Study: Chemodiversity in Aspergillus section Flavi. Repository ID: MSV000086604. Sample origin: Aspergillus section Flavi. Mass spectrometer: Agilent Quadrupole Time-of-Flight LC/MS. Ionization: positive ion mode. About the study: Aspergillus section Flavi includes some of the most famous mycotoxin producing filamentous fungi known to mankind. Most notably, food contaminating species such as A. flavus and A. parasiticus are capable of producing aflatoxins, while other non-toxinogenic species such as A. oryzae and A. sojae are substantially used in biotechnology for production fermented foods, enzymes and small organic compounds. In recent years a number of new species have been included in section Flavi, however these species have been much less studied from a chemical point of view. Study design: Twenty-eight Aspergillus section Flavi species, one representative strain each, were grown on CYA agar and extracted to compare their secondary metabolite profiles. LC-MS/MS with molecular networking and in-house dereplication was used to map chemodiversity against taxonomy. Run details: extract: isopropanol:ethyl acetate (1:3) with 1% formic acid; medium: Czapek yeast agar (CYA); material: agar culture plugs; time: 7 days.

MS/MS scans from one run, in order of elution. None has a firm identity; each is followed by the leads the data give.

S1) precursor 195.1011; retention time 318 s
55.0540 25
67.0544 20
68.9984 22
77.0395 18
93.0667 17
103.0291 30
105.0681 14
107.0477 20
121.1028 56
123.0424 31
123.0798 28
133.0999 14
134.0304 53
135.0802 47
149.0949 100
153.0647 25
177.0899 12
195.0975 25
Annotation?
Composition C11H15O3+; not identified further.

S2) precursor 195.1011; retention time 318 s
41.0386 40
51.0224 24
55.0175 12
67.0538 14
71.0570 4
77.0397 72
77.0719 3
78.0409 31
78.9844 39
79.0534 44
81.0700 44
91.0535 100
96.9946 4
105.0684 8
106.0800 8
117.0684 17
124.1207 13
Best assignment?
Likely formula C11H14O3 ([M+H]+, ion C11H15O3+). Confidence 0.77.
Peak assignments: 41.0386 C3H5+; 51.0224 C4H3+; 55.0175 C3H3O+; 67.0538 C5H7+; 79.0534 C6H7+; 81.0700 C6H9+; 91.0535 C7H7+

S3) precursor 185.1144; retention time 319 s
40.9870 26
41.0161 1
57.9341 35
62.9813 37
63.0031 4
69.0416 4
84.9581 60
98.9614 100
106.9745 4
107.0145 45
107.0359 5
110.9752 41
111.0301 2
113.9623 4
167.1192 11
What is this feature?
Reads as inorganic or metal-containing ion. This scan alone may not settle the call. Confidence 0.78.

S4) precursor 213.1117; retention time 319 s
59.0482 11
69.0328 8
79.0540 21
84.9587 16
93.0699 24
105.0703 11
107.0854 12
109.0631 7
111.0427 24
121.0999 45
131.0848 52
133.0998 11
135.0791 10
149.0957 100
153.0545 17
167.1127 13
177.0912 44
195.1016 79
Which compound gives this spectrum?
Likely formula C11H16O4 ([M+H]+, ion C11H17O4+). This scan alone may not settle the call. Confidence 0.90.
Peak assignments: 59.0482 C3H7O+; 69.0328 C4H5O+; 79.0540 C6H7+; 93.0699 C7H9+; 105.0703 C8H9+; 107.0854 C8H11+; 111.0427 C6H7O2+; 121.0999 C9H13+ (loss of C2H4O4); 131.0848 C10H11+ (loss of CH6O4); 133.0998 C10H13+ (loss of CH4O4); 135.0791 C9H11O+ (loss of C2H6O3); 149.0957 C10H13O+ (loss of CH2O2 + H2O); 153.0545 C8H9O3+ (loss of C3H8O); 177.0912 C11H13O2+ (loss of 2 H2O); 195.1016 C11H15O3+ (loss of H2O)

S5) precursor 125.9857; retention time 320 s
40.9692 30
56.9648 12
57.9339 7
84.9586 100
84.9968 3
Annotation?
Reads as inorganic or metal-containing ion. Confidence 0.80.

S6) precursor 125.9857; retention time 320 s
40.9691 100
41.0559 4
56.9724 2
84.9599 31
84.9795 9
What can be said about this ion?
Reads as inorganic or metal-containing ion. Confidence 0.80.

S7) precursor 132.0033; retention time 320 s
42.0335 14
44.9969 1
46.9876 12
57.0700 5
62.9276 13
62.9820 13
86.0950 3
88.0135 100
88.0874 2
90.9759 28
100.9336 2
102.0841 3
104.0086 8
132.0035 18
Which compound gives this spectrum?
Reads as inorganic or metal-containing ion. This scan alone may not settle the call. Confidence 0.78.

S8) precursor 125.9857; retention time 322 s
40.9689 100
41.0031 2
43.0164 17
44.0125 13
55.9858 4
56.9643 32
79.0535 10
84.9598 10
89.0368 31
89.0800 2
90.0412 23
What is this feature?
Probably not a sample metabolite as such: calcium adduct ion, CaC3H4NO2+. Confidence 0.72.
